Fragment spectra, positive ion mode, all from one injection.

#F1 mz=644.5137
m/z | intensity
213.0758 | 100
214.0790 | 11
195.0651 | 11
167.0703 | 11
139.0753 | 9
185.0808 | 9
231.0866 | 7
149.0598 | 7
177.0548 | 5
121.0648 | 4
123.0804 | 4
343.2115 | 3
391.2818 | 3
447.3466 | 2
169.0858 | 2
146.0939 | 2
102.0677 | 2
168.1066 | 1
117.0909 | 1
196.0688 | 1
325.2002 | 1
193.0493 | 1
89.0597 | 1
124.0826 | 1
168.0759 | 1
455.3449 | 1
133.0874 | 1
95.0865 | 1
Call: C36H70NO8+; most likely C36H66O8 as [M+NH4]+. No structure assigned. Retention time: 398 s.
Peak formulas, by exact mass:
121.0648 C8H9O+
139.0753 C8H11O2+
149.0598 C9H9O2+
167.0703 C9H11O3+
177.0548 C10H9O3+
185.0808 C9H13O4+
195.0651 C10H11O4+
213.0758 C10H13O5+
231.0866 C10H15O6+

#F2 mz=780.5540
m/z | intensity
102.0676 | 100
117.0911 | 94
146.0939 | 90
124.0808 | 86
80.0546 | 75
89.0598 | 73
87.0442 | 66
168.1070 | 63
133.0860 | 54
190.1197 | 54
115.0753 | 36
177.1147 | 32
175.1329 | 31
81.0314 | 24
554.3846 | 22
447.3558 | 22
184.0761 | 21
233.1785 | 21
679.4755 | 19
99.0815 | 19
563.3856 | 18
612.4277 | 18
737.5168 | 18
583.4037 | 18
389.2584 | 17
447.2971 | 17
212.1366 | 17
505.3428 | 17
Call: Best ion formula, uncertain: C42H80NNaO8P+. A better scan would help confirm this. Retention time: 402 s.
Peak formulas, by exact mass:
81.0314 C3H6NaO+
87.0442 C4H7O2+
115.0753 C6H11O2+
117.0911 C6H13O2+
146.0939 C8H13NNa+
175.1329 C9H19O3+
184.0761 C12H10NO+
190.1197 C10H17NNaO+
233.1785 C15H23NO+•
505.3428 C28H51NaO4P+
554.3846 C27H57NO8P+
563.3856 C31H57NaO5P+

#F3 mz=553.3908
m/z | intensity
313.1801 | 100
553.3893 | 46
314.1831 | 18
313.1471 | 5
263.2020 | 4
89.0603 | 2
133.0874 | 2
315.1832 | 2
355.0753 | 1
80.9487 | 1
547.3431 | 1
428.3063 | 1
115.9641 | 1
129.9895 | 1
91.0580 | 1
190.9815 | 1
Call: C30H58NaO5S+; most likely C30H58O5S as [M+Na]+. No structure assigned. Retention time: 402 s.
Ranked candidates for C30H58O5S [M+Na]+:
Didodecyl 3,3'-sulphinylbispropionate, CCCCCCCCCCCCOC(=O)CC[S+]([O-])CCC(=O)OCCCCCCCCCCCC (0.37)
none of these (0.63)
Peak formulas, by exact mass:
263.2020 C17H27O2+
313.1801 C15H30NaO3S+
553.3893 precursor

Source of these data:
Sample origin: Zea mays with Bacillus subtilis
Instrument: Q-Exactive
Study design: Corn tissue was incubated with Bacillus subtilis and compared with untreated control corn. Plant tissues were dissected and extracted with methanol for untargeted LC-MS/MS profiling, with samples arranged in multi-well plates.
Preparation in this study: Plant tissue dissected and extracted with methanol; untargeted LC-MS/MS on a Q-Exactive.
Extract: methanol
Material: corn plant tissue
Treatment: Bacillus subtilis inoculation
Project: Corn-Bacillus Interaction V
